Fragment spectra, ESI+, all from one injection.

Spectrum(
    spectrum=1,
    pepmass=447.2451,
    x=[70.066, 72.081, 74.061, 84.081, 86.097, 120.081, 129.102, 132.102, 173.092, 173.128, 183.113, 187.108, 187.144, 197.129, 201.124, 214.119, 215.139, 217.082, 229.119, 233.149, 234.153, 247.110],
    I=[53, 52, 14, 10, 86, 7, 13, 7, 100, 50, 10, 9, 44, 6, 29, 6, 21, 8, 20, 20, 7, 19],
    assignment=["C4H8N+", "C4H10N+", "C3H8NO+", "C5H10N+", "C5H12N+", "C8H10N+", "C6H13N2O+", "C6H14NO2+", "C7H13N2O3+", "C8H17N2O2+", "C9H15N2O2+", "C8H15N2O3+", "C9H19N2O2+", "C10H17N2O2+", "C9H17N2O3+", "C9H16N3O3+", "C10H19N2O3+", "C8H13N2O5+", "C10H17N2O4+", "C10H21N2O4+", "", ""]
)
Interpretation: Ion C19H35N4O8+, likely [M+H]+ of C19H34N4O8; structure open. Estimated probability 0.80. RT 532 s.

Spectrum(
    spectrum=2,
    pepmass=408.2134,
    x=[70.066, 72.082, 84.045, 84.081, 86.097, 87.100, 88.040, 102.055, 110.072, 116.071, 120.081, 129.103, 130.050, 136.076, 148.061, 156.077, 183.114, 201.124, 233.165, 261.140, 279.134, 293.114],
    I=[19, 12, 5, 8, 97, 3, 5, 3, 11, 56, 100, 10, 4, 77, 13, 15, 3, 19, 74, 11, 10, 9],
    assignment=["C4H8N+", "C4H10N+", "C4H6NO+", "C5H10N+", "C5H12N+", "", "C3H6NO2+", "", "C5H8N3+", "C5H10NO2+", "C8H10N+", "C6H13N2O+", "C5H8NO3+", "C8H10NO+", "C5H10NO4+", "C6H10N3O2+", "", "C9H17N2O3+", "C14H21N2O+", "C18H17N2+", "C14H19N2O4+", "C14H17N2O5+"]
)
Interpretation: Tentatively Leu-Phe-Glu, CC(C)CC(N)C(=O)NC(Cc1ccccc1)C(=O)NC(CCC(=O)O)C(=O)O or a related isomer (C20H29N3O6, [M+H]+). Likely class: Polypeptides. Estimated probability 0.52. RT 533 s.
Candidates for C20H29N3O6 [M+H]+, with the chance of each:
- Ile-Phe-Glu, CCC(C)C(N)C(=O)NC(Cc1ccccc1)C(=O)NC(CCC(=O)O)C(=O)O: 17%
- Leu-Phe-Glu, CC(C)CC(N)C(=O)NC(Cc1ccccc1)C(=O)NC(CCC(=O)O)C(=O)O: 12%
- other: 71%

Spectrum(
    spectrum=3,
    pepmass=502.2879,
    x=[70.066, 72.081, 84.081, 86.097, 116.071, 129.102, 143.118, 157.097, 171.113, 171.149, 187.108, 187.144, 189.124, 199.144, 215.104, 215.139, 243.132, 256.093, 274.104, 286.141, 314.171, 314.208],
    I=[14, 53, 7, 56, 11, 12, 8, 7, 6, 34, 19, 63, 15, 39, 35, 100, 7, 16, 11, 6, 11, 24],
    assignment=["C4H8N+", "C4H10N+", "C5H10N+", "C5H12N+", "C5H10NO2+", "C6H13N2O+", "C7H15N2O+", "C7H13N2O2+", "C8H15N2O2+", "C9H19N2O+", "C8H15N2O3+", "C9H19N2O2+", "C8H17N2O3+", "C10H19N2O2+", "C9H15N2O4+", "", "", "C10H14N3O5+", "C10H16N3O6+", "C12H20N3O5+", "C14H24N3O5+", "C15H28N3O4+"]
)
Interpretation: Ion C22H40N5O8+, likely [M+H]+ of C22H39N5O8; structure open. Estimated probability 0.77. RT 533 s.

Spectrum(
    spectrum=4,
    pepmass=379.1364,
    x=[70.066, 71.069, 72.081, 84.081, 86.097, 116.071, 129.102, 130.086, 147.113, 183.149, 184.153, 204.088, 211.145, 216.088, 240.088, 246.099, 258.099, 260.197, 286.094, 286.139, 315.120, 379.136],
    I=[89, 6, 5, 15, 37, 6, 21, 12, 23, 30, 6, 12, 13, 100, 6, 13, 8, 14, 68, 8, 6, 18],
    assignment=["C4H8N+", "", "C4H10N+", "C5H10N+", "C5H12N+", "C5H10NO2+", "C6H13N2O+", "C6H12NO2+", "", "", "", "", "", "", "", "", "", "", "C13H12N5O3+ loss of C2H7NO3", "", "C14H15N6O3+ loss of CH2O2 + H2O", "C15H19N6O6+ (precursor)"]
)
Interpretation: Ion C15H19N6O6+, likely [M+H]+ of C15H18N6O6; structure open. Estimated probability 0.83. RT 533 s.
Candidates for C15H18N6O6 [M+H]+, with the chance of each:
- COC(=O)NC(C(=O)O)C(O)Cc1c(C)nc2n(C)c3nc[nH]c3c(=O)n12 (in silico): 22%
- other: 78%

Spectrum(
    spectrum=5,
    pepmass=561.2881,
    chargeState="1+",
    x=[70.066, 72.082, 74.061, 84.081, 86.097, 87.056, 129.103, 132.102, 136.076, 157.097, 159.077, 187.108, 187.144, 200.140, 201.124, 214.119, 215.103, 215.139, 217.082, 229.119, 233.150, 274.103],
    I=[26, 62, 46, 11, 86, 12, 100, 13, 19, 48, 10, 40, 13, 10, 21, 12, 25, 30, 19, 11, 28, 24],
    assignment=["C4H8N+", "C4H10N+", "C3H8NO+", "C5H10N+", "C5H12N+", "C3H7N2O+", "C6H13N2O+", "C6H14NO2+", "C8H10NO+", "C7H13N2O2+", "C6H11N2O3+", "C8H15N2O3+", "C9H19N2O2+", "C9H18N3O2+", "C9H17N2O3+", "C9H16N3O3+", "C9H15N2O4+", "C10H19N2O3+", "C8H13N2O5+", "C10H17N2O4+", "C10H21N2O4+", ""]
)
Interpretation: Ion C23H41N6O10+, likely [M+H]+ of C23H40N6O10; structure open. A better scan would help confirm this. Estimated probability 0.89. RT 533 s.

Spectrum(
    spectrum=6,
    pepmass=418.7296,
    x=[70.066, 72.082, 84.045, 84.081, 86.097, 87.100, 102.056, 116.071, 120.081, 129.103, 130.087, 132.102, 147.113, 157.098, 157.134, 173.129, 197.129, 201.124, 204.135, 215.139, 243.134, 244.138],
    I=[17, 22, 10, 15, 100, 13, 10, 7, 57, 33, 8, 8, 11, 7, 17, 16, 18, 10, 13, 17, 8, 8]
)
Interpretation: Small ions: 147.113 C6H15N2O2+, 120.081 C8H10N+, 116.071 C5H10NO2+, 102.056 C4H8NO2+, 86.097 C5H12N+, 84.081 C5H10N+, 84.045 C4H6NO+, 72.082 C4H10N+, 70.066 C4H8N+. RT 534 s.

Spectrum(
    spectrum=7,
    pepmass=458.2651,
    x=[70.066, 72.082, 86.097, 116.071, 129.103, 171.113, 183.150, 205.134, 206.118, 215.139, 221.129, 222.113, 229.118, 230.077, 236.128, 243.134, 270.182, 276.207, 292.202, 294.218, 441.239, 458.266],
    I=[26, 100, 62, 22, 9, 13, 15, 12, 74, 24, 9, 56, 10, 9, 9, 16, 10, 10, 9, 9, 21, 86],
    assignment=["C4H8N+", "C4H10N+", "C5H12N+", "C5H10NO2+", "C6H13N2O+", "C8H15N2O2+", "C10H19N2O+", "C12H17N2O+", "C12H16NO2+", "C10H19N2O3+", "C12H17N2O2+", "C12H16NO3+", "C10H17N2O4+", "C8H12N3O5+", "C13H18NO3+", "C11H19N2O4+", "C13H24N3O3+", "C16H26N3O+", "C16H26N3O2+", "C16H28N3O2+", "C25H33N2O5+ loss of NH3", "C25H36N3O5+ (precursor)"]
)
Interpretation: Ion C25H36N3O5+, likely [M+H]+ of C25H35N3O5; structure open. Estimated probability 0.79. RT 535 s.

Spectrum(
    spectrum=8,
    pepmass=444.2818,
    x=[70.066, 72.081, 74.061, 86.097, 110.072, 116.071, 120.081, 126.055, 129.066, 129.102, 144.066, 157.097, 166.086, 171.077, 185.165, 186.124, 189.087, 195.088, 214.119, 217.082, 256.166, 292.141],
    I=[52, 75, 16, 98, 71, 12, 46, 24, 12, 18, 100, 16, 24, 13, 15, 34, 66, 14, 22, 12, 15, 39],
    assignment=["C4H8N+", "C4H10N+", "C3H8NO+", "C5H12N+", "C5H8N3+", "C5H10NO2+", "C8H10N+", "C6H8NO2+", "C5H9N2O2+", "C6H13N2O+", "C6H10NO3+", "C7H13N2O2+", "C9H12NO2+", "C7H11N2O3+", "C10H21N2O+", "C8H16N3O2+", "C7H13N2O4+", "", "C9H16N3O3+", "C8H13N2O5+", "C12H22N3O3+", ""]
)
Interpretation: Ion C20H38N5O6+, likely [M+H]+ of C20H37N5O6; structure open. A better scan would help confirm this. Estimated probability 0.84. RT 535 s.

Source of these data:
Organism or sample type: Mus musculus
Instrument: Q-Exactive
Study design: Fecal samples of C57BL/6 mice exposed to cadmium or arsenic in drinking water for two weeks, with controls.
Method: nanoLC Q-Exactive positive DDA
Medium: drinking water
Material: feces
Time: 2 weeks exposure
Strain: C57BL/6
Title: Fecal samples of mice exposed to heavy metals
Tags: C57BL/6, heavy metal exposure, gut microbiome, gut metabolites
